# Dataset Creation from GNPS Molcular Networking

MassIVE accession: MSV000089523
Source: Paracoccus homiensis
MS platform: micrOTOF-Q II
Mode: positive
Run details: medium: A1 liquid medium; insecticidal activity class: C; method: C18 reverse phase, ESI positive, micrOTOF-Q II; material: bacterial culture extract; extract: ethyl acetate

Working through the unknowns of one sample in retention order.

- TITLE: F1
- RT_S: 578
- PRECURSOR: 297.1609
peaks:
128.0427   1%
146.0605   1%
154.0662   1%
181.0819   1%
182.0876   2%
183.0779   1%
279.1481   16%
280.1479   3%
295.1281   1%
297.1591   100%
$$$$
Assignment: Likely formula C18H20N2O2 ([M+H]+, ion C18H21N2O2+).
Candidates for C18H20N2O2 [M+H]+, with the chance of each: CC12CCC(c3c(C(=O)O)nn(-c4ccccc4)c31)C2(C)C, p=0.15; CC1CC(=O)C2=C(C1)N1CCc3ccccc3C1CC2=NO, p=0.15; 8,8-dipyridin-2-yloct-7-enoic acid, O=C(O)CCCCCC=C(c1ccccn1)c1ccccn1, p=0.04; other, p=0.66
Peaks: 297.1591 = C18H21N2O2+ (precursor); 279.1481 = C18H19N2O+

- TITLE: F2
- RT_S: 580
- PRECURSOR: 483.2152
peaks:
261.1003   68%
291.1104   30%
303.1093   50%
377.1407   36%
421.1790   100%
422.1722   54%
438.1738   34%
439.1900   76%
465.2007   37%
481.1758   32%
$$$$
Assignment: Neutral losses: H2O to 465.2007. No confident formula. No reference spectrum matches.

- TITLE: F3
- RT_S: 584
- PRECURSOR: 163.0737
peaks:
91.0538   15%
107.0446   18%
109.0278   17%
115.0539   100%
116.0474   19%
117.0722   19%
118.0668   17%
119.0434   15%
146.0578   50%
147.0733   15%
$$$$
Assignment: Fragments with one fitting formula: 115.0539 C9H7+, 91.0538 C7H7+. No confident formula. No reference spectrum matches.

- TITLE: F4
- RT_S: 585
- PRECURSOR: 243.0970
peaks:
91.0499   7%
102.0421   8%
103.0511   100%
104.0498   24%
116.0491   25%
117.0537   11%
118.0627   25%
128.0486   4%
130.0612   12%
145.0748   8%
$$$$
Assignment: Fragments with one fitting formula: 104.0498 C7H6N+. No confident formula. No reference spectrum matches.

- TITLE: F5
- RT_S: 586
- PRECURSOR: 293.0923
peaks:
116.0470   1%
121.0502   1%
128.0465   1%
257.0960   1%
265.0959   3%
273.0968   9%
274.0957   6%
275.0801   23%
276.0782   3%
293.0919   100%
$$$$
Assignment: Likely formula C17H12N2O3 ([M+H]+, ion C17H13N2O3+).
Candidates for C17H12N2O3 [M+H]+, with the chance of each: 3-hydroxy-4-phenyldiazenylnaphthalene-2-carboxylic acid, O=C(O)c1cc2ccccc2c(N=Nc2ccccc2)c1O, p=0.15; other, p=0.85
Peaks: 293.0919 = C17H13N2O3+ (precursor); 275.0801 = C17H11N2O2+; 265.0959 = C16H13N2O2+

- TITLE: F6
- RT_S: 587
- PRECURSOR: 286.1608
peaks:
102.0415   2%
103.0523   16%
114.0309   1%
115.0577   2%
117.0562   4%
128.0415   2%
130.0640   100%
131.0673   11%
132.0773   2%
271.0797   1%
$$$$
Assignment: Fragments with one fitting formula: 130.0640 C9H8N+. Possible markers: 130.0640 (indole methylene). Formula candidates: C21H20N+ 0.87. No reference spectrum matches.

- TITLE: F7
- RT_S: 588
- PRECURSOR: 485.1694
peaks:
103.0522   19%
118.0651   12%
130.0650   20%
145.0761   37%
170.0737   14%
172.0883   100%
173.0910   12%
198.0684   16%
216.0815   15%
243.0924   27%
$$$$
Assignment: Fragments with one fitting formula: 130.0650 C9H8N+, 118.0651 C8H8N+. Possible markers: 130.0650 (indole methylene). No confident formula. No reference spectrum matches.

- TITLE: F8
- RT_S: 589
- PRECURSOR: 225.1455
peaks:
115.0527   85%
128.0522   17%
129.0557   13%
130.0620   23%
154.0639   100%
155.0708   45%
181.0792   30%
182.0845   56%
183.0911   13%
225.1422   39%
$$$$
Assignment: No confident formula. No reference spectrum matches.
